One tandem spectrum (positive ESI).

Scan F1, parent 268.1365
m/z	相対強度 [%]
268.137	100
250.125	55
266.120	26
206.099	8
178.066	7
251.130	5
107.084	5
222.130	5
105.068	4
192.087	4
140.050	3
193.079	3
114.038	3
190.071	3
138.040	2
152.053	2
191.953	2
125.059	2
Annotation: Likely formula C14H21NO2S ([M+H]+, ion C14H22NO2S+). Likely class: Azoles. A better scan would help confirm this. It comes off at 1.4 min.
Assigned peaks: 125.059 C7H9O2+ | 140.050 C10H6N+ | 206.099 C12H16NS+ loss of C2H6O2 | 222.130 C13H20NS+ loss of CH2O2 | 250.125 C14H20NOS+ loss of H2O | 268.137 C14H22NO2S+ (precursor)

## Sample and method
Sample origin: Cyanobacteria
Instrument: maXis
Project: Cyanobacteria Plate 32 33 34
Keywords: cyanobacterial extracts
